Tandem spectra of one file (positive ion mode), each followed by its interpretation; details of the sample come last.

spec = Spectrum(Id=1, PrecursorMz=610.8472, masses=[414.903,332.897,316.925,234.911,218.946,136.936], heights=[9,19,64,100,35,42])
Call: Likely inorganic or metal-containing ion. (p = 0.80). RT = 4.8 min

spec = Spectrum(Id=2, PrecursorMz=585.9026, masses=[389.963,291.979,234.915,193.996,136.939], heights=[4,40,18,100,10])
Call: Likely inorganic or metal-containing ion. (p = 0.80). RT = 4.9 min

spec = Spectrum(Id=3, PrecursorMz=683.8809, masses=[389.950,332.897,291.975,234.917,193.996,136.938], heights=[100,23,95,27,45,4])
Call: Likely inorganic or metal-containing ion. (p = 0.80). RT = 4.9 min

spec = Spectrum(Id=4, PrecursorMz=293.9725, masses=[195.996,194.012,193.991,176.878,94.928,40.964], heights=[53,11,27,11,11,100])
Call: Likely inorganic or metal-containing ion. (p = 0.80). RT = 4.8 min

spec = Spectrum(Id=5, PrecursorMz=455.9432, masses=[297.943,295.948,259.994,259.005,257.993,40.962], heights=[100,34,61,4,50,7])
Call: Likely inorganic or metal-containing ion. A better scan would help confirm this. (p = 0.78). RT = 4.9 min

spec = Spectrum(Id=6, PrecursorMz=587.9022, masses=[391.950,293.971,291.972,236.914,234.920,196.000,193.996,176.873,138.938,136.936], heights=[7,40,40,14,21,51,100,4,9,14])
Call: Likely inorganic or metal-containing ion. (p = 0.80). RT = 4.9 min

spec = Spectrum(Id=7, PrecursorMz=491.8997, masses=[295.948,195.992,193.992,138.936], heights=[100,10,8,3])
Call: Likely inorganic or metal-containing ion. (p = 0.80). RT = 4.9 min

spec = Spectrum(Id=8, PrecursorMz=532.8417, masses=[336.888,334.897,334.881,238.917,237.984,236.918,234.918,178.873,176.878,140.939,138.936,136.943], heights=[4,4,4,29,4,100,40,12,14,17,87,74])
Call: Likely inorganic or metal-containing ion. (p = 0.80). RT = 4.8 min

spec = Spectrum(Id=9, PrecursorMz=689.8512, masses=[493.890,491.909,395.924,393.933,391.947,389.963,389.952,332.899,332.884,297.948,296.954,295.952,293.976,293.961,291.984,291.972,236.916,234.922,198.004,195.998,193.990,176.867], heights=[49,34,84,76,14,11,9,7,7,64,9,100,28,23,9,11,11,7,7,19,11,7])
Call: Likely inorganic or metal-containing ion. (p = 0.80). RT = 4.9 min

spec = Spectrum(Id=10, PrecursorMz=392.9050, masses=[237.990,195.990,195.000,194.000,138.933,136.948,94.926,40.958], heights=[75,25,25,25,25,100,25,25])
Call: Likely inorganic or metal-containing ion. A better scan would help confirm this. (p = 0.78). RT = 4.8 min

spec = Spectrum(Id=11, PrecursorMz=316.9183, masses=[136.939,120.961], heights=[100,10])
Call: Probably not a sample metabolite as such: salt cluster ion, C4H9O8PNaK2+. (p = 0.95). RT = 4.8 min

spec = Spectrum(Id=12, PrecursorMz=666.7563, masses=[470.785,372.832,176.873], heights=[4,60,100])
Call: Likely inorganic or metal-containing ion. (p = 0.80). RT = 4.8 min

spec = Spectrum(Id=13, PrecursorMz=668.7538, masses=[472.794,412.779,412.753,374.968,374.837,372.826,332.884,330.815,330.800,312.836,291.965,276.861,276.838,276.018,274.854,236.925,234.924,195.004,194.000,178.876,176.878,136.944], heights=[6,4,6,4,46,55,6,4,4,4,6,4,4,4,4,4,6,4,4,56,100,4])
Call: Likely inorganic or metal-containing ion. (p = 0.65). RT = 4.8 min

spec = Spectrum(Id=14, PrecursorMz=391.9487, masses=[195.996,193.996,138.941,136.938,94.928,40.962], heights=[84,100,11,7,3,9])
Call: Candidate ion formulas, none certain: C10H8N3O8P2S+ (score 0.23, explains 87%). RT = 4.9 min

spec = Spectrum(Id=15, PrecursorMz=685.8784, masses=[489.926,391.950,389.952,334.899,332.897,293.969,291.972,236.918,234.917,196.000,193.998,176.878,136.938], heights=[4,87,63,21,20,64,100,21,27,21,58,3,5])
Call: Likely inorganic or metal-containing ion. (p = 0.80). RT = 4.9 min

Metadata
Organism: Homo sapiens
Instrument: ABI Sciex 6600 TripleTOF
Study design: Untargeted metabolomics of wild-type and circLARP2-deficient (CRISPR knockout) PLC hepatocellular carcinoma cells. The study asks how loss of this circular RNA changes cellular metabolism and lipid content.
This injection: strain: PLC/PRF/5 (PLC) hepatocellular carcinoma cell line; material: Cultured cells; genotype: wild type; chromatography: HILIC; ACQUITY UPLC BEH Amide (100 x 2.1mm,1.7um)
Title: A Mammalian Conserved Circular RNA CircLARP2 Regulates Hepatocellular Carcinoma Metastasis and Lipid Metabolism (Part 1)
